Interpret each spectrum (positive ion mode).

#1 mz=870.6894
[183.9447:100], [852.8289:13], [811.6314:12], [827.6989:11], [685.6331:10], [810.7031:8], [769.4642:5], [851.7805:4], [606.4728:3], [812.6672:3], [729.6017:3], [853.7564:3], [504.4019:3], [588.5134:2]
Best ion formula, uncertain: C50H97NO8P+. Some main peaks are unassigned, so the spectrum may be mixed. RT = 3882 s

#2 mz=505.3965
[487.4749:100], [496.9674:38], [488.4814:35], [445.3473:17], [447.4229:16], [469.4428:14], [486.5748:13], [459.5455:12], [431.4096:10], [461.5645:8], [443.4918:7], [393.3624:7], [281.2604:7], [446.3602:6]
Best ion formula, uncertain: C30H53N2O4+. A better scan would help confirm this. RT = 3886 s

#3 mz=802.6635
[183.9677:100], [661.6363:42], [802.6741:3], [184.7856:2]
Best ion formula, uncertain: C46H93NO7P+. A better scan would help confirm this. Some main peaks are unassigned, so the spectrum may be mixed. RT = 3888 s

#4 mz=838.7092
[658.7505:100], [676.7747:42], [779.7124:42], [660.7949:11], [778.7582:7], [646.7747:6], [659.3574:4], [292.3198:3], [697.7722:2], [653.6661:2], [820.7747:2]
Ion formula C50H96NO8+; adduct and structure open. A better scan would help confirm this. Some main peaks are unassigned, so the spectrum may be mixed. RT = 3888 s

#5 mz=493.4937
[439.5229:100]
Best ion formula, uncertain: C33H65O2+. A better scan would help confirm this. Some main peaks are unassigned, so the spectrum may be mixed. RT = 3900 s

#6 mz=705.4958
[579.3579:100] [C36H52O4P+], [705.4976:86] [C45H70O4P+ (precursor)], [453.2177:59] [C27H34O4P+], [327.0772:20] [C18H16O4P+], [184.0728:11], [580.3618:9], [454.2217:4]
Best ion formula, uncertain: C45H70O4P+. A better scan would help confirm this. RT = 3900 s.
Possible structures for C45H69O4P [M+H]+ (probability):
  tris(4-nonylphenyl) phosphate, CCCCCCCCCc1ccc(OP(=O)(Oc2ccc(CCCCCCCCC)cc2)Oc2ccc(CCCCCCCCC)cc2)cc1 5%
  tris(2-nonylphenyl) phosphate, CCCCCCCCCc1ccccc1OP(=O)(Oc1ccccc1CCCCCCCCC)Oc1ccccc1CCCCCCCCC 5%
  none of these 90%

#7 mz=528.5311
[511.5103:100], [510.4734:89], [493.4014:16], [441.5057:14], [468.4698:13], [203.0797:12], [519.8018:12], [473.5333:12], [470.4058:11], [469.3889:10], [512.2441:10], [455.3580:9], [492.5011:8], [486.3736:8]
Best ion formula, uncertain: C33H70NO3+. RT = 3904 s

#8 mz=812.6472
[474.4507:100] [C28H60NO4+], [339.3473:14], [794.6871:14], [390.3522:11], [392.3622:8], [446.4386:8], [418.3718:4], [421.4437:4], [423.4722:4], [671.6616:4], [627.6334:3], [752.6432:2]
Likely formula C47H90NO7P ([M+H]+, ion C47H91NO7P+). A better scan would help confirm this. RT = 3905 s

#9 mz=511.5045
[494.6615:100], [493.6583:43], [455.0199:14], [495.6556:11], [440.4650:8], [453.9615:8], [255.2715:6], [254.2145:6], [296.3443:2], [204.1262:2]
Ion formula C33H67O3+; adduct and structure open. A better scan would help confirm this. Some main peaks are unassigned, so the spectrum may be mixed. RT = 3906 s

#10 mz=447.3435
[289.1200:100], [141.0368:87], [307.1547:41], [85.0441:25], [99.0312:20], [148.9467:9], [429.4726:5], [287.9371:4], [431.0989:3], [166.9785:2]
Best ion formula, uncertain: C28H47O4+. A better scan would help confirm this. Some main peaks are unassigned, so the spectrum may be mixed. RT = 3910 s

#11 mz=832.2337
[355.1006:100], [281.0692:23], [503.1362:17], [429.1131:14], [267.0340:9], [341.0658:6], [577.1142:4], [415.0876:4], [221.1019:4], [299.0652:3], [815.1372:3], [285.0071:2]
Likely siloxane background ion. A better scan would help confirm this. RT = 3915 s

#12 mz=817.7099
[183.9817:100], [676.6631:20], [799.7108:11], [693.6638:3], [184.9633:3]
Best ion formula, uncertain: C47H98N2O6P+. A better scan would help confirm this. Some main peaks are unassigned, so the spectrum may be mixed. RT = 3918 s

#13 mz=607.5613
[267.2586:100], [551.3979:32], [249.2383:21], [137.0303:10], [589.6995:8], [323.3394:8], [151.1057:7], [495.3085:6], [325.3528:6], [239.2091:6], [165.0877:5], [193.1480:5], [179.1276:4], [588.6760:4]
Ion formula C39H75O4+; adduct and structure open. A better scan would help confirm this. RT = 3919 s

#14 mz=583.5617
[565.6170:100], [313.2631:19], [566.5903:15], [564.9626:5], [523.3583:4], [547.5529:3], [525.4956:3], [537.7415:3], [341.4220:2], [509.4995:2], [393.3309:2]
Best ion formula, uncertain: C37H75O4+. A better scan would help confirm this. Some main peaks are unassigned, so the spectrum may be mixed. RT = 3922 s

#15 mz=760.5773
[184.0307:100], [448.4091:23], [392.3376:20], [420.3680:12] [C23H50NO5+], [742.7657:11], [619.6891:8], [364.3549:7] [C24H46NO+], [369.3939:6], [313.3007:3], [741.9128:3], [341.3151:3]
Best ion formula, uncertain: C42H83NO8P+. A better scan would help confirm this. RT = 3925 s

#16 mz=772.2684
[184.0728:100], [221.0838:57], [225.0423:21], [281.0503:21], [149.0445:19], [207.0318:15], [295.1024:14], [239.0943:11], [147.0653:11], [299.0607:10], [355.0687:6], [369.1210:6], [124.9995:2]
Likely siloxane background ion. RT = 3927 s

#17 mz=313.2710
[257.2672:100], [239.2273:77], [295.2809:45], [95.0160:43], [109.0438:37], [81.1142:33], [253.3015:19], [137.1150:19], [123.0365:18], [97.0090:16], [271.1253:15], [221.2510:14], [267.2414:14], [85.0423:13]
Best ion formula, uncertain: C19H37O3+. A better scan would help confirm this. Some main peaks are unassigned, so the spectrum may be mixed. RT = 3930 s

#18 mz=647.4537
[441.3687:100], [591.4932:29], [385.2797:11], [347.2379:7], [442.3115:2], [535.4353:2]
Ion formula C42H64O3P+; adduct and structure open. A better scan would help confirm this. RT = 3940 s

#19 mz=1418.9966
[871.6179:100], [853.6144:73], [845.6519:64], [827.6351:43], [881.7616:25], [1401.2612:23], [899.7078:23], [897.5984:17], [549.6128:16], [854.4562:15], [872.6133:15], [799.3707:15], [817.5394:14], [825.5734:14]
Best ion formula, uncertain: C77H146NO17P2+. Some main peaks are unassigned, so the spectrum may be mixed. RT = 3941 s

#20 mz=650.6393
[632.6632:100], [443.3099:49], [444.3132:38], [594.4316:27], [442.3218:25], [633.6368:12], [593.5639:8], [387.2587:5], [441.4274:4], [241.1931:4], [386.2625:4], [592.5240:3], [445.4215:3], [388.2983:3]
Ion formula C42H84NO3+; adduct and structure open. A better scan would help confirm this. RT = 3942 s

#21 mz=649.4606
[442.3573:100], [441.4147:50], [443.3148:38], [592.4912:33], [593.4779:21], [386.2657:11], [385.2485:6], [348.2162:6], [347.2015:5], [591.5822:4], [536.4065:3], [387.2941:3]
Best ion formula, uncertain: C42H64O3P+. The selected precursor is its M+2 isotope peak. RT = 3943 s

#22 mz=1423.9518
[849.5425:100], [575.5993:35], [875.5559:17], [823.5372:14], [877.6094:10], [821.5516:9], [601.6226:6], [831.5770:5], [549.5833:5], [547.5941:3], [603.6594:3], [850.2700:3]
Best ion formula, uncertain: C77H142NaO17P2+. A better scan would help confirm this. Some main peaks are unassigned, so the spectrum may be mixed. RT = 3949 s

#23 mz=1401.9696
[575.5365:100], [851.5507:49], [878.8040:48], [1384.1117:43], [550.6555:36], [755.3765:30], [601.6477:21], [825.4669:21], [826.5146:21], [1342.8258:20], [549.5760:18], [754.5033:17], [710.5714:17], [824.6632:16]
Best ion formula, uncertain: C77H143O17P2+. This ion alone may not settle the call. Some main peaks are unassigned, so the spectrum may be mixed. RT = 3950 s

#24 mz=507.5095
[507.5146:100] [C34H67O2+ (precursor)], [453.4659:48] [C30H61O2+ loss of C4H6], [95.0851:13] [C7H11+], [454.4695:12], [97.1007:10] [C7H13+], [109.1008:10] [C8H13+], [111.1165:7] [C8H15+], [123.1166:7] [C9H15+], [153.1272:4] [C10H17O+], [137.1323:4] [C10H17+], [139.1116:4] [C9H15O+], [149.1323:4] [C11H17+], [135.1166:3] [C10H15+], [167.1427:3] [C11H19O+]
Best ion formula, uncertain: C34H67O2+. RT = 3952 s

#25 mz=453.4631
[103.0749:100] [C5H11O2+], [97.1006:76] [C7H13+], [135.1165:73] [C10H15+], [95.0850:61] [C7H11+], [453.4658:60] [C30H61O2+ (precursor)], [149.1322:60] [C11H17+], [139.1115:59] [C9H15O+], [121.1008:57] [C9H13+], [125.0957:53] [C8H13O+], [117.0907:46] [C6H13O2+], [163.1478:45] [C12H19+], [109.1008:45] [C8H13+], [153.1270:44] [C10H17O+], [107.0851:36] [C8H11+]
Best ion formula, uncertain: C30H61O2+. RT = 3954 s

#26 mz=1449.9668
[274.9682:100] [C3H10NaO9P2+], [575.5018:39], [601.5174:36], [256.9580:13] [C3H8NaO8P2+], [602.5212:9], [576.5051:9], [265.2518:5] [C18H33O+], [95.0849:5] [C7H11+], [573.4863:5], [176.9919:4] [C3H7NaO5P+], [603.5323:4], [195.0024:4], [109.1007:3], [135.1164:3]
Best ion formula, uncertain: C79H144NaO17P2+. RT = 3958 s

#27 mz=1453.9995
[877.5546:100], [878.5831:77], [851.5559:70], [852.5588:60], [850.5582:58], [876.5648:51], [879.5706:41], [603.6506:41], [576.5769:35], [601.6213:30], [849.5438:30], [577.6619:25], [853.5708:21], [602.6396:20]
Best ion formula, uncertain: C81H147O17P2+. This ion alone may not settle the call. Some main peaks are unassigned, so the spectrum may be mixed. RT = 3966 s

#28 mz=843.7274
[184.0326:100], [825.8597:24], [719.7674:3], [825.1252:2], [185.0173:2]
Best ion formula, uncertain: C49H100N2O6P+. A better scan would help confirm this. RT = 3976 s

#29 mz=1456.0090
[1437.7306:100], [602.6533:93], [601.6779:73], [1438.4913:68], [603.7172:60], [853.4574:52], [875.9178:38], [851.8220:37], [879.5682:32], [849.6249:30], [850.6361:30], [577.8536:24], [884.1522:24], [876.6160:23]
Best ion formula, uncertain: C81H149O17P2+. This ion alone may not settle the call. Some main peaks are unassigned, so the spectrum may be mixed. RT = 3977 s

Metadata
Species: Homo sapiens
Instrument: LTQ Orbitrap Velos
Time: 7 hours
Treatment: MERS-CoV delta4b mutant infection
Material: Calu-3 2B4 cells
Method: lipidomics, positive mode
Title: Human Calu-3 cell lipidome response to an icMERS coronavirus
